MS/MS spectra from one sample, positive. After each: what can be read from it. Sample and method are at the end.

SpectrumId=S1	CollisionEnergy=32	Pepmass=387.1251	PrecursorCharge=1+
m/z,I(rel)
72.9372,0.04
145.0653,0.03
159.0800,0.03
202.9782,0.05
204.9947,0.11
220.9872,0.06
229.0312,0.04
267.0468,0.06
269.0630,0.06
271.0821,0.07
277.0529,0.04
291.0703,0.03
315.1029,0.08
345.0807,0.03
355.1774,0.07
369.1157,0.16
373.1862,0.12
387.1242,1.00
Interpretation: Precursor loses H2O to 369.1157. Elutes at 625 s.

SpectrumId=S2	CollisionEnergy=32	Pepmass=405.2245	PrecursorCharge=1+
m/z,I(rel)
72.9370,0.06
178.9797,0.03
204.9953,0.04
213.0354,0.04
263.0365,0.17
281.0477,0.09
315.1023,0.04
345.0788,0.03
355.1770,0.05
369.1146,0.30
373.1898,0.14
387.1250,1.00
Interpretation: Composition C21H34NaO6+; not identified further. A better scan would help confirm this. Much of the strong signal is not assigned to this ion. The spectrum may be mixed. Elutes at 624 s.

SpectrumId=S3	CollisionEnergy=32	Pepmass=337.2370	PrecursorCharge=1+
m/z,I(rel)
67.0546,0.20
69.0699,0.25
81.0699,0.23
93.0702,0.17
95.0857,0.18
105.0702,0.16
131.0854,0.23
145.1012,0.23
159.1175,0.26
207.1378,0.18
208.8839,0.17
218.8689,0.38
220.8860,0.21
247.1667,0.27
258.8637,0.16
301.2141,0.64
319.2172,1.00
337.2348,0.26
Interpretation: Composition C20H33O4+; not identified further. Elutes at 623 s.

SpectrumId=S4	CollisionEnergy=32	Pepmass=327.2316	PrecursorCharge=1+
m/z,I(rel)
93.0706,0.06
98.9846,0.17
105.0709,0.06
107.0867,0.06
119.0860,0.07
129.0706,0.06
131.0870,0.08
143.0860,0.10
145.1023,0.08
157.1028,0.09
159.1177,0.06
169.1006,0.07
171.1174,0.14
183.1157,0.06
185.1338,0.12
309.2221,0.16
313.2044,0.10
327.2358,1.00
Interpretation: Precursor loses H2O to 309.2221. Small ions: 171.1174 C13H15+, 143.0860 C11H11+, 129.0706 C10H9+, 119.0860 C9H11+. Elutes at 628 s.

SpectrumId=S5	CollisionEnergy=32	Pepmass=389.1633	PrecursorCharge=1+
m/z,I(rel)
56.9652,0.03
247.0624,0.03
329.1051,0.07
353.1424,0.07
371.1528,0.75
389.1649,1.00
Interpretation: Likely metal adduct ion. Estimated probability 0.52. Elutes at 621 s.

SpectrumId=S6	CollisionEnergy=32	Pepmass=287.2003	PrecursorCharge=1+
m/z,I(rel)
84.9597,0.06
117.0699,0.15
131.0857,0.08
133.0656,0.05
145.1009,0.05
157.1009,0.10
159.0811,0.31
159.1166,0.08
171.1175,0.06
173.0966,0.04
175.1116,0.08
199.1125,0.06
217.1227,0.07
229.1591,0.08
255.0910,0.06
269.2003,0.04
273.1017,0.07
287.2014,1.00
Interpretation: Best ion formula, uncertain: C19H27O2+. Estimated probability 0.81. Elutes at 627 s.

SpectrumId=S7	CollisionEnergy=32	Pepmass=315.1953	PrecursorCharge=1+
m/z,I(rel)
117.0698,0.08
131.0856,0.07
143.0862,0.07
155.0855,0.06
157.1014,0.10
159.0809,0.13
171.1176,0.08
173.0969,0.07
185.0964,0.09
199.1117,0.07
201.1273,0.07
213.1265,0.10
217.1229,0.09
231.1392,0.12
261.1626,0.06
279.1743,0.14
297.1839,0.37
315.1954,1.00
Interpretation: Composition C20H27O3+; not identified further. Estimated probability 1.00. Elutes at 626 s.
Possible structures for C20H28O4 [M+H-H2O]+ (probability): PGB3 (LMFA03010141), CCC=CCC(O)C=CC1=C(CC=CCCCC(=O)O)C(=O)CC1: 0.15; not listed: 0.85

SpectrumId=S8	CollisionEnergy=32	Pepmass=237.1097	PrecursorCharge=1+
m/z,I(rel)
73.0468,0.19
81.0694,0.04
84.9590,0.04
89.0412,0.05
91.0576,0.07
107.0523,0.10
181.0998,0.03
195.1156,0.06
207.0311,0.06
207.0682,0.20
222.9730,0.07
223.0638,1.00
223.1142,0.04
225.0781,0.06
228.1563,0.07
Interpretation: Likely siloxane background ion. Estimated probability 0.95. The spectrum may be mixed. Elutes at 628 s.

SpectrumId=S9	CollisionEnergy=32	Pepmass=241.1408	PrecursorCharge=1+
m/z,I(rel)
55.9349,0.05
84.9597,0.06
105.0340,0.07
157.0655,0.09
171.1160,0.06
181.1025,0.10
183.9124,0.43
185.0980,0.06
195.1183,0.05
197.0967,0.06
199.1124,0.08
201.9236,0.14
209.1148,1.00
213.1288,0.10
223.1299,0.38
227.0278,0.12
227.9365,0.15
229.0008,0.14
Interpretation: Best ion formula, uncertain: C17H19O+. What was isolated is the M+2 isotope of that ion. Elutes at 627 s.

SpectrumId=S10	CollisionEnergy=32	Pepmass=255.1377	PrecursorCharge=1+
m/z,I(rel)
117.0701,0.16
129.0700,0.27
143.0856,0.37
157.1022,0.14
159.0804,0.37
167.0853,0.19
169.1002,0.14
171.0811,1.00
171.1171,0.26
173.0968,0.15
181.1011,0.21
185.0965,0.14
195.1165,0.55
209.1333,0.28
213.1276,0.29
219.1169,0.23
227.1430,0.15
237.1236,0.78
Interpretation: Precursor loses 2 H2O to 219.1169, C2H2O to 213.1276, CH2O2 to 209.1333, C2H4O2 to 195.1165. Small ions: 171.1171 C13H15+, 143.0856 C11H11+, 129.0700 C10H9+, 117.0701 C9H9+. Elutes at 626 s.

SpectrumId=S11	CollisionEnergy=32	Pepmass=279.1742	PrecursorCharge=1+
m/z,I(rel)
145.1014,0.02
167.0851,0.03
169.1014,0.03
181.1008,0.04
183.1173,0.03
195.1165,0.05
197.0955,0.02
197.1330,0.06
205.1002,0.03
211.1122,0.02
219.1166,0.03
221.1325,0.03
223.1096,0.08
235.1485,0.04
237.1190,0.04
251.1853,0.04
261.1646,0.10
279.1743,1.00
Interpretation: A weak lead: FA 20:8, C20H24O2, [M+H-H2O]+. Estimated probability 0.54. Elutes at 626 s.

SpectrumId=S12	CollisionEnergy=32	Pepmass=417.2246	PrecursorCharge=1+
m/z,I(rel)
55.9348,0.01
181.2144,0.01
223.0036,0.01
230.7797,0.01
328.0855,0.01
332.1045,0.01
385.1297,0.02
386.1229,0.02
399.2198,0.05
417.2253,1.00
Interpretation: Best ion formula, uncertain: C22H34NaO6+. A better scan would help confirm this. Elutes at 627 s.

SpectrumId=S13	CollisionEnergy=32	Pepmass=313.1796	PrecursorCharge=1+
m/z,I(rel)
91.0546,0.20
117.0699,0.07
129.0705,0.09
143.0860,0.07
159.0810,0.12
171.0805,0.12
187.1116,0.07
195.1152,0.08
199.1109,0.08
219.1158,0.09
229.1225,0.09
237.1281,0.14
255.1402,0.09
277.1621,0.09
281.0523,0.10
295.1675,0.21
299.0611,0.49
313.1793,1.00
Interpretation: Small ions: 143.0860 C11H11+, 129.0705 C10H9+, 117.0699 C9H9+, 91.0546 C7H7+. Elutes at 627 s.

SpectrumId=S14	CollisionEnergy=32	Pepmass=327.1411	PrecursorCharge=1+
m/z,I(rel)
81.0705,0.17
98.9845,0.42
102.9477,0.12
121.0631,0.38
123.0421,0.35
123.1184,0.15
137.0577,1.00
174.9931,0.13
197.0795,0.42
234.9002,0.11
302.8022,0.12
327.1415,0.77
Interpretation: Best ion formula, uncertain: C14H24NaO7+. The call may need more than this one scan. Estimated probability 0.72. Elutes at 621 s.

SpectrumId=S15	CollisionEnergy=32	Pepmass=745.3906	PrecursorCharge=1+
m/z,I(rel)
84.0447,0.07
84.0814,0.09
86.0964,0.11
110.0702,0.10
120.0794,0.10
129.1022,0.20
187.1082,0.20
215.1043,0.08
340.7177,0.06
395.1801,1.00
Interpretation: Small ions: 129.1022 C6H13N2O+, 86.0964 C5H12N+, 84.0814 C5H10N+, 84.0447 C4H6NO+. Elutes at 627 s.

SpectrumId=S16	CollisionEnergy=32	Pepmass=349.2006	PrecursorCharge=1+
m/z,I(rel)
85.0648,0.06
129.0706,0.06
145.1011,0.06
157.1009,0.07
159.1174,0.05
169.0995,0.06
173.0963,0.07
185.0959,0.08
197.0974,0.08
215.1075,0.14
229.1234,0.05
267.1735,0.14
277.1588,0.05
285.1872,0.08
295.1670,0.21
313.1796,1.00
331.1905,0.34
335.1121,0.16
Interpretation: Likely formula C20H28O5 ([M+H]+, ion C20H29O5+). Estimated probability 0.76. Elutes at 626 s.

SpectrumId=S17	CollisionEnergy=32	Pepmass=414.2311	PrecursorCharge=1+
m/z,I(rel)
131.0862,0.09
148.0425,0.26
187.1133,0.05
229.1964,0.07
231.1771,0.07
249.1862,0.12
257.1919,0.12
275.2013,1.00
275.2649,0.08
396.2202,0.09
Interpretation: Best ion formula, uncertain: C21H36NO5S+. Estimated probability 0.67. Elutes at 626 s.

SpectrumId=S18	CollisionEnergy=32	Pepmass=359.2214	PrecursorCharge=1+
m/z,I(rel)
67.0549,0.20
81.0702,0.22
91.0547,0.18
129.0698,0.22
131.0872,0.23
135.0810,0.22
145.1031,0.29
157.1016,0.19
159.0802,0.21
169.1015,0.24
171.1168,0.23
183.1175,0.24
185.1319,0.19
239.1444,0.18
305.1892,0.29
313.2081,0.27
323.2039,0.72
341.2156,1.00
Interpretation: Precursor loses 3 H2O to 305.1892. Small ions: 171.1168 C13H15+, 169.1015 C13H13+, 157.1016 C12H13+, 135.0810 C9H11O+, 129.0698 C10H9+, 91.0547 C7H7+, 81.0702 C6H9+, 67.0549 C5H7+. Elutes at 627 s.

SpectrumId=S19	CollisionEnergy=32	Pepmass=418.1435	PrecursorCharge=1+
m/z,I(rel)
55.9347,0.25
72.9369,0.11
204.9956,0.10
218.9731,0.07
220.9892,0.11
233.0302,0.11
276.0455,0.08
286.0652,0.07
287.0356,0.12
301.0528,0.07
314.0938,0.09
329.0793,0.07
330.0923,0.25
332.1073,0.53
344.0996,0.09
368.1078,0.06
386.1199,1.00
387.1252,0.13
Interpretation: Reads as iron adduct ion (FeC18H33NO4Cl+). Estimated probability 0.77. Elutes at 625 s.

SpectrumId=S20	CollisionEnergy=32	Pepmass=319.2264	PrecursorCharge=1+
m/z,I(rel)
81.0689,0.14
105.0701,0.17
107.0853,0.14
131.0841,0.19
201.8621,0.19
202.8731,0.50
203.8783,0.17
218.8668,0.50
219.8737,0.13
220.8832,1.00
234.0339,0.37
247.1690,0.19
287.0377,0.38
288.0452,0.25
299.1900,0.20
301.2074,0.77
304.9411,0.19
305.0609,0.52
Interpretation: Composition C20H31O3+; not identified further. A better scan would help confirm this. Much of the strong signal is not assigned to this ion. Elutes at 624 s.

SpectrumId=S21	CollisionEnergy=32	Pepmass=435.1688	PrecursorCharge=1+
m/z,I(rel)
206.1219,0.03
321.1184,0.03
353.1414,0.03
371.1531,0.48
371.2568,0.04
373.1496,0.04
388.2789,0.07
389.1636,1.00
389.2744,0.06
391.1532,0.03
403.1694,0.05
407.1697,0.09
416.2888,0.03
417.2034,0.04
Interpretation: Formula candidates: C19H31O9S+ 0.27; C21H28N2O6P+ 0.12. Precursor loses CH2O2 to 389.1636, CH2O2 + H2O to 371.1531. Elutes at 627 s.

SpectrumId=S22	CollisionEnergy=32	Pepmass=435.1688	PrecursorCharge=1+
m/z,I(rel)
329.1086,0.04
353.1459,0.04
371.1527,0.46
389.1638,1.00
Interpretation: Precursor loses CH2O2 to 389.1638, CH2O2 + H2O to 371.1527. Elutes at 623 s.

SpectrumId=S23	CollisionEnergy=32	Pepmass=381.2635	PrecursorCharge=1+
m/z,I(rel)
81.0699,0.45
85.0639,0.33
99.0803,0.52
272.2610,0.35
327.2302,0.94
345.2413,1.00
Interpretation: Composition C22H37O5+; not identified further. Elutes at 628 s.

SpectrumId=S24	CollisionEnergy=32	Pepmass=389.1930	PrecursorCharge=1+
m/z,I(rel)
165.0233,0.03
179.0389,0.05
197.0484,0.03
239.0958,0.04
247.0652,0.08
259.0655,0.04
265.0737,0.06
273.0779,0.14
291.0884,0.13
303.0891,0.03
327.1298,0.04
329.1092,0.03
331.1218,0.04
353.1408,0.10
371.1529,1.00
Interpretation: Best ion formula, uncertain: C20H30NaO6+. This ion alone may not settle the call. The spectrum may be mixed. Elutes at 627 s.

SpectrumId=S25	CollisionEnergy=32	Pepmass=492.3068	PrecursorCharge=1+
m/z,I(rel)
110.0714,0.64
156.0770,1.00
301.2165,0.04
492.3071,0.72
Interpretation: Likely formula C26H41N3O6 ([M+H]+, ion C26H42N3O6+). Estimated probability 0.80. Elutes at 626 s.
Possible structures for C26H41N3O6 [M+H]+ (probability): CCCCCC(O)C=CC1C(O)CC(=O)C1CCCCCCC(=O)NC(Cc1cnc[nH]1)C(=O)O (in silico): 0.17; not listed: 0.83

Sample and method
Source: Homo sapiens
MS platform: Thermo Q Exactive HF-X Orbitrap
Sample metadata: clinical group: normal semen quality; birth outcome: Live birth; material: seminal plasma; chromatography: Reversed phase; Acquity UPLC HSS T3 C18 (100 x 2.1mm, 1.8um); seminal quality: NSQ
Project: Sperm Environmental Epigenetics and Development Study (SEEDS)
